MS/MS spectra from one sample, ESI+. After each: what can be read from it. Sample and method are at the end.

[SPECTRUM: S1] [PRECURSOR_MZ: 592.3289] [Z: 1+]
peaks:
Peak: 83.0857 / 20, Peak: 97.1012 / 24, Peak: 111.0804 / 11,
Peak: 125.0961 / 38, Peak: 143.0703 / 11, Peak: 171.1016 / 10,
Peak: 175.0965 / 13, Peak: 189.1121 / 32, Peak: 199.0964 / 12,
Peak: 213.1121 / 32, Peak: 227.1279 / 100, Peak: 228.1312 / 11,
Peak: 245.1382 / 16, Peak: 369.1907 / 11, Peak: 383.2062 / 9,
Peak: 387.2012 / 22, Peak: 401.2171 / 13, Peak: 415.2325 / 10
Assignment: Best ion formula, uncertain: C28H50NO12+. Retention time: 3.4 min.
Peak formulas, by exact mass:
83.0857 = C6H11+
97.1012 = C7H13+
111.0804 = C7H11O+
125.0961 = C8H13O+
143.0703 = C7H11O3+
171.1016 = C9H15O3+
175.0965 = C8H15O4+
189.1121 = C9H17O4+
199.0964 = C10H15O4+
213.1121 = C11H17O4+
227.1279 = C12H19O4+
245.1382 = C12H21O5+
369.1907 = C19H29O7+
383.2062 = C20H31O7+
387.2012 = C19H31O8+
401.2171 = C20H33O8+
415.2325 = C21H35O8+

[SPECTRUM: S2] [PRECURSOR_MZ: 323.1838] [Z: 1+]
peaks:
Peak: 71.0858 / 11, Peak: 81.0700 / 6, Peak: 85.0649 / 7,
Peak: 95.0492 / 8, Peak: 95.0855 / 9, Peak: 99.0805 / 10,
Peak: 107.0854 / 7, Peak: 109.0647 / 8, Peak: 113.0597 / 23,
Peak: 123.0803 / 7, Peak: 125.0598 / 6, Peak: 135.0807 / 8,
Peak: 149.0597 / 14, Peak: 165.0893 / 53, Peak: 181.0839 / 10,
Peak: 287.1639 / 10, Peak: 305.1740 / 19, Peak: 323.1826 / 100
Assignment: Losses from the precursor: H2O to 305.1740, 2 H2O to 287.1639. By mass alone: 135.0807 C9H11O+, 107.0854 C8H11+, 95.0855 C7H11+, 81.0700 C6H9+, 71.0858 C5H11+. Ranked ion formulas (unconfirmed): C16H28NaO5+ (score 0.09, explains 92%). Retention time: 3.4 min.

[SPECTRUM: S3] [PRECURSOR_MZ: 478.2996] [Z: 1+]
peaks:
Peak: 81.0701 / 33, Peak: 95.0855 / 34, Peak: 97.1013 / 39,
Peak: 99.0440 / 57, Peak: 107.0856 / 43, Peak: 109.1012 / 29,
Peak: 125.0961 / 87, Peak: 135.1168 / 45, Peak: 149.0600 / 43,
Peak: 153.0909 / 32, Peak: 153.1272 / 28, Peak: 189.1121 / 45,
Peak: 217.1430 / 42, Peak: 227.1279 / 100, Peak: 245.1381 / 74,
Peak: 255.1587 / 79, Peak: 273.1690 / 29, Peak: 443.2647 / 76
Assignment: Best ion formula, uncertain: C23H44NO9+. Retention time: 3.4 min.
Peak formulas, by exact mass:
81.0701 = C6H9+
95.0855 = C7H11+
97.1013 = C7H13+
99.0440 = C5H7O2+
107.0856 = C8H11+
109.1012 = C8H13+
125.0961 = C8H13O+
135.1168 = C10H15+
149.0600 = C9H9O2+
153.0909 = C9H13O2+
153.1272 = C10H17O+
189.1121 = C9H17O4+
217.1430 = C11H21O4+
227.1279 = C12H19O4+
245.1381 = C12H21O5+
255.1587 = C14H23O4+
273.1690 = C14H25O5+
443.2647 = C23H39O8+ (H2O + NH3 lost)

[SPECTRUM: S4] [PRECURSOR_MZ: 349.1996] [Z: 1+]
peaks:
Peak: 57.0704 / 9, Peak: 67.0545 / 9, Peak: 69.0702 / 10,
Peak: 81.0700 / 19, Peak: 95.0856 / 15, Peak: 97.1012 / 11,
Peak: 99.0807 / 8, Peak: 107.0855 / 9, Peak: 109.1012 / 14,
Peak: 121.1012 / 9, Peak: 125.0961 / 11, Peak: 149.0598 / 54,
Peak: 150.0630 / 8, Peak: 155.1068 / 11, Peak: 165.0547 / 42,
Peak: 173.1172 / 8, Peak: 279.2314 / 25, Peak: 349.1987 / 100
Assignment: Best ion formula, uncertain: C20H29O5+. A better scan would help confirm this. Retention time: 3.4 min.
Peak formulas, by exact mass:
57.0704 = C4H9+
67.0545 = C5H7+
69.0702 = C5H9+
81.0700 = C6H9+
95.0856 = C7H11+
97.1012 = C7H13+
99.0807 = C6H11O+
107.0855 = C8H11+
109.1012 = C8H13+
121.1012 = C9H13+
125.0961 = C8H13O+
149.0598 = C9H9O2+
155.1068 = C9H15O2+
165.0547 = C9H9O3+
173.1172 = C9H17O3+
349.1987 = C20H29O5+ (precursor)

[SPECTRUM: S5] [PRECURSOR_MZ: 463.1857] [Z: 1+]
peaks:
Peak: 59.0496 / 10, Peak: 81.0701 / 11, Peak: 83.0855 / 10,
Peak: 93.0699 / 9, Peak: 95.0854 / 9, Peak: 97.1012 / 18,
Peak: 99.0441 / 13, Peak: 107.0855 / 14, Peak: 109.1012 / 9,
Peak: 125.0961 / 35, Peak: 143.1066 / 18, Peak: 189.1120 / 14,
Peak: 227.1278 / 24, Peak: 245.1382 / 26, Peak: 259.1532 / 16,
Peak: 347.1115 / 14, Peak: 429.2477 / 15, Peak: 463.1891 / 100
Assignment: By mass alone: 109.1012 C8H13+, 107.0855 C8H11+, 97.1012 C7H13+, 95.0854 C7H11+, 93.0699 C7H9+, 83.0855 C6H11+, 81.0701 C6H9+, 59.0496 C3H7O+. Ranked ion formulas (unconfirmed): C26H27N2O6+ (score 0.35, explains 86%). Retention time: 3.4 min.

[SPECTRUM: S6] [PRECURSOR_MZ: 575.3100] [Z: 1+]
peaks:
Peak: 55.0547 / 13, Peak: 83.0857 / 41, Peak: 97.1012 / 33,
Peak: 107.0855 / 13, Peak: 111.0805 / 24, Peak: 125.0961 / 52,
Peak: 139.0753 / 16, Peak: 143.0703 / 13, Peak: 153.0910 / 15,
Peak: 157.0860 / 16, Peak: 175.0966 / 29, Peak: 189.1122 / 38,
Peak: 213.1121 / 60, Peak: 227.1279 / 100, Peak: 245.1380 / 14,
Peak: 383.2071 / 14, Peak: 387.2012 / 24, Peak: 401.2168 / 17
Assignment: Best ion formula, uncertain: C28H47O12+. Retention time: 3.4 min.
Peak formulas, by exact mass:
55.0547 = C4H7+
83.0857 = C6H11+
97.1012 = C7H13+
107.0855 = C8H11+
111.0805 = C7H11O+
125.0961 = C8H13O+
139.0753 = C8H11O2+
143.0703 = C7H11O3+
153.0910 = C9H13O2+
157.0860 = C8H13O3+
175.0966 = C8H15O4+
189.1122 = C9H17O4+
213.1121 = C11H17O4+
227.1279 = C12H19O4+
245.1380 = C12H21O5+
383.2071 = C20H31O7+
387.2012 = C19H31O8+
401.2168 = C20H33O8+

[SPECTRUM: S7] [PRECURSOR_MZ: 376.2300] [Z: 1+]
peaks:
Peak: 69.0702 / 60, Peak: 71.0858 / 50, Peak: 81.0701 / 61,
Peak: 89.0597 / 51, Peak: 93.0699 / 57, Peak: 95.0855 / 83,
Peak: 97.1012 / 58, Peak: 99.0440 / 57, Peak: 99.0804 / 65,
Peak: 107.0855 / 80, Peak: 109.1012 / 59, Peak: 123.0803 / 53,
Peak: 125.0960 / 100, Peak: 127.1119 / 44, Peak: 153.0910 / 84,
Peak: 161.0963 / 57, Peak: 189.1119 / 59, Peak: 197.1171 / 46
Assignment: Best ion formula, uncertain: C18H34NO7+. A better scan would help confirm this. Retention time: 3.5 min.
Peak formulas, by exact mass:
69.0702 = C5H9+
71.0858 = C5H11+
81.0701 = C6H9+
89.0597 = C4H9O2+
93.0699 = C7H9+
95.0855 = C7H11+
97.1012 = C7H13+
99.0440 = C5H7O2+
99.0804 = C6H11O+
107.0855 = C8H11+
109.1012 = C8H13+
123.0803 = C8H11O+
125.0960 = C8H13O+
127.1119 = C8H15O+
153.0910 = C9H13O2+
161.0963 = C11H13O+
189.1119 = C9H17O4+
197.1171 = C11H17O3+

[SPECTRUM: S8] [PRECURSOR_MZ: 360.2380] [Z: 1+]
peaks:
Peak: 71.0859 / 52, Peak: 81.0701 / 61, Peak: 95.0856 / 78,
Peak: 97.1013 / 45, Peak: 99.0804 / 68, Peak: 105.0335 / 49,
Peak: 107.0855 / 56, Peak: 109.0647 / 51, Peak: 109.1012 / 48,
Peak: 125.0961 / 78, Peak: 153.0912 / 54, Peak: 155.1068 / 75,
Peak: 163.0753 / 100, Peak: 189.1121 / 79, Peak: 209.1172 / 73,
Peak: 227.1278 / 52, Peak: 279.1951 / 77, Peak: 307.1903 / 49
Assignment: A weak lead: FA 18:3;O4, C18H30O6, [M+NH4]+. Retention time: 3.4 min.
Peak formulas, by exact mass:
71.0859 = C5H11+
81.0701 = C6H9+
95.0856 = C7H11+
97.1013 = C7H13+
99.0804 = C6H11O+
105.0335 = C7H5O+
107.0855 = C8H11+
109.0647 = C7H9O+
109.1012 = C8H13+
125.0961 = C8H13O+
153.0912 = C9H13O2+
155.1068 = C9H15O2+
163.0753 = C10H11O2+
189.1121 = C9H17O4+
227.1278 = C12H19O4+
279.1951 = C17H27O3+ (CH7NO3 lost)
307.1903 = C18H27O4+ (2 H2O + NH3 lost)

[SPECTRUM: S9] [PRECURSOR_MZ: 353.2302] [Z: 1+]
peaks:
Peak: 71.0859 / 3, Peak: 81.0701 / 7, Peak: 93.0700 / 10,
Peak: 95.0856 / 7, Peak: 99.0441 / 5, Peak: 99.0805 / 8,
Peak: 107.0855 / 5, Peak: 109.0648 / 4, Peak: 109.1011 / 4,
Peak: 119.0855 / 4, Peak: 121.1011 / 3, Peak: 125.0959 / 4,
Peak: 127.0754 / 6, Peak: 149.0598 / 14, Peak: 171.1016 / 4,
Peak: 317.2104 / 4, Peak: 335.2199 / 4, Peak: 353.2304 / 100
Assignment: Best ion formula, uncertain: C18H34NaO5+. Retention time: 3.4 min.
Peak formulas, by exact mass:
71.0859 = C5H11+
81.0701 = C6H9+
93.0700 = C7H9+
95.0856 = C7H11+
99.0441 = C5H7O2+
99.0805 = C6H11O+
107.0855 = C8H11+
109.0648 = C7H9O+
109.1011 = C8H13+
119.0855 = C9H11+
121.1011 = C9H13+
125.0959 = C8H13O+
127.0754 = C7H11O2+
149.0598 = C9H9O2+
171.1016 = C9H15O3+
335.2199 = C18H32NaO4+ (H2O lost)
353.2304 = C18H34NaO5+ (precursor)

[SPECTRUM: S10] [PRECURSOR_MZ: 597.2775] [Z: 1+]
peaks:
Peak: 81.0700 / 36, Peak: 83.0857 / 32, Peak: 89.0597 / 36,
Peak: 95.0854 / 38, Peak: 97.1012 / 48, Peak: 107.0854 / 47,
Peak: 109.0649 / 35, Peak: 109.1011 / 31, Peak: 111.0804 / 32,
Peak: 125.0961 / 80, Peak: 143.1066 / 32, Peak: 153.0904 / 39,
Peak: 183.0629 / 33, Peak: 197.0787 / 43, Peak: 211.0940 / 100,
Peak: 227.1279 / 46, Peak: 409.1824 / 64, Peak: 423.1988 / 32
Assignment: By mass alone: 109.1011 C8H13+, 107.0854 C8H11+, 97.1012 C7H13+, 95.0854 C7H11+, 89.0597 C4H9O2+, 83.0857 C6H11+, 81.0700 C6H9+. Retention time: 3.4 min.

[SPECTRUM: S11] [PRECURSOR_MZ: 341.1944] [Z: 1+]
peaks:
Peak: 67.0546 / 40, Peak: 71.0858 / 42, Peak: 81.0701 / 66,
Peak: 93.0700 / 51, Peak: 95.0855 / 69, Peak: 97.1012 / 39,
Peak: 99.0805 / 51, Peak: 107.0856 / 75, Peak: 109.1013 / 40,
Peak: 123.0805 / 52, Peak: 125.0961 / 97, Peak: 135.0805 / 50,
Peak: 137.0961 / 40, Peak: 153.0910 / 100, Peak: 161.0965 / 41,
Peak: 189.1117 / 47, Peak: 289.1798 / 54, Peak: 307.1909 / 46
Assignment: Best ion formula, uncertain: C18H29O6+. A better scan would help confirm this. Retention time: 3.4 min.
Peak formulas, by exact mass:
67.0546 = C5H7+
71.0858 = C5H11+
81.0701 = C6H9+
93.0700 = C7H9+
95.0855 = C7H11+
97.1012 = C7H13+
99.0805 = C6H11O+
107.0856 = C8H11+
109.1013 = C8H13+
123.0805 = C8H11O+
125.0961 = C8H13O+
135.0805 = C9H11O+
137.0961 = C9H13O+
153.0910 = C9H13O2+
161.0965 = C11H13O+
189.1117 = C9H17O4+

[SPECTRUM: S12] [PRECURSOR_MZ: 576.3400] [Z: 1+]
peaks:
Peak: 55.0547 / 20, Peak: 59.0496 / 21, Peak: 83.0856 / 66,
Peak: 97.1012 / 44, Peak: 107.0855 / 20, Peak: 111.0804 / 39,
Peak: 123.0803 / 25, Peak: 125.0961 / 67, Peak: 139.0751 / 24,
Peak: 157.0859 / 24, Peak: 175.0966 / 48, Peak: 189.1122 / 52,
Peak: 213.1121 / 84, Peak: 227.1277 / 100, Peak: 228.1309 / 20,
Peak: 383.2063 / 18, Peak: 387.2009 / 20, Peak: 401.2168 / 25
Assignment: Best ion formula, uncertain: C28H50NO11+. Retention time: 3.4 min.
Peak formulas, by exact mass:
55.0547 = C4H7+
59.0496 = C3H7O+
83.0856 = C6H11+
97.1012 = C7H13+
107.0855 = C8H11+
111.0804 = C7H11O+
123.0803 = C8H11O+
125.0961 = C8H13O+
139.0751 = C8H11O2+
157.0859 = C8H13O3+
175.0966 = C8H15O4+
189.1122 = C9H17O4+
213.1121 = C11H17O4+
227.1277 = C12H19O4+
383.2063 = C20H31O7+
387.2009 = C19H31O8+
401.2168 = C20H33O8+

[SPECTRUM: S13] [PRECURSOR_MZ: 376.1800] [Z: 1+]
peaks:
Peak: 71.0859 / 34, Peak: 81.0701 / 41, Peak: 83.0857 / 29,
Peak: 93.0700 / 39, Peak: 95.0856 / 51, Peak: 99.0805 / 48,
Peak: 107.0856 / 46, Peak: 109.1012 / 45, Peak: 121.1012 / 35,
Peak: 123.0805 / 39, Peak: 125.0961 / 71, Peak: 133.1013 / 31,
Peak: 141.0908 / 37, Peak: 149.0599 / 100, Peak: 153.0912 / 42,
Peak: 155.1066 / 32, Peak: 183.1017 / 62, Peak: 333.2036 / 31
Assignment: By mass alone: 133.1013 C10H13+, 121.1012 C9H13+, 109.1012 C8H13+, 107.0856 C8H11+, 95.0856 C7H11+, 93.0700 C7H9+, 83.0857 C6H11+, 81.0701 C6H9+, 71.0859 C5H11+. Ranked ion formulas (unconfirmed): C13H30NO11+ (score 0.14, explains 87%). Retention time: 3.4 min.

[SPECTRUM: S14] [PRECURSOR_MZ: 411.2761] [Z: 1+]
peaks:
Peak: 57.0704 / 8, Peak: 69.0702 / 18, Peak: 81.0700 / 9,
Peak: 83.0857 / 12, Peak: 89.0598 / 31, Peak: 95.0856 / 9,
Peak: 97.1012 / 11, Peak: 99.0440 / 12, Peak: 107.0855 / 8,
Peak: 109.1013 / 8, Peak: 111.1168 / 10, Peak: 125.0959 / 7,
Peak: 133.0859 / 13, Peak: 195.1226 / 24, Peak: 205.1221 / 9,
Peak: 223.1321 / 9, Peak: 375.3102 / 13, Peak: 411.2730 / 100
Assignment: Best ion formula, uncertain: C23H39O6+. Another ion of the same compound would help confirm this. Retention time: 3.4 min.
Peak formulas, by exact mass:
57.0704 = C4H9+
69.0702 = C5H9+
81.0700 = C6H9+
83.0857 = C6H11+
95.0856 = C7H11+
97.1012 = C7H13+
99.0440 = C5H7O2+
107.0855 = C8H11+
109.1013 = C8H13+
111.1168 = C8H15+
125.0959 = C8H13O+
195.1226 = C8H19O5+
205.1221 = C13H17O2+
223.1321 = C13H19O3+
411.2730 = C23H39O6+ (precursor)

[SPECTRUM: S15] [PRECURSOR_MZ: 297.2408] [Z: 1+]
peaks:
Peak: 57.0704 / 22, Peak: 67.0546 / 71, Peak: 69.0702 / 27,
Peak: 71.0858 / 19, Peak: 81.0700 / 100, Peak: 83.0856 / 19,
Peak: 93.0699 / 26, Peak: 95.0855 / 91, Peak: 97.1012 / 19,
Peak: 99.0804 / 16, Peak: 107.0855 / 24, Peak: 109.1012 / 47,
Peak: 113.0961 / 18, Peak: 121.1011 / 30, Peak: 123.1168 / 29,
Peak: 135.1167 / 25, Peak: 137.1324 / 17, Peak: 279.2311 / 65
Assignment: Ion formula C18H33O3+; adduct and structure open. A better scan would help confirm this. Retention time: 3.4 min.
Peak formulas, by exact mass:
57.0704 = C4H9+
67.0546 = C5H7+
69.0702 = C5H9+
71.0858 = C5H11+
81.0700 = C6H9+
83.0856 = C6H11+
93.0699 = C7H9+
95.0855 = C7H11+
97.1012 = C7H13+
99.0804 = C6H11O+
107.0855 = C8H11+
109.1012 = C8H13+
113.0961 = C7H13O+
121.1011 = C9H13+
123.1168 = C9H15+
135.1167 = C10H15+
137.1324 = C10H17+
279.2311 = C18H31O2+ (H2O lost)

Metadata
Sample origin: Homo sapiens
Acquired on: Q Exactive
Method: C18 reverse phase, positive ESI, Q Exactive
Material: oral cavity swab
Extract: ethanol-water (9:1)
Time: day 4
MassIVE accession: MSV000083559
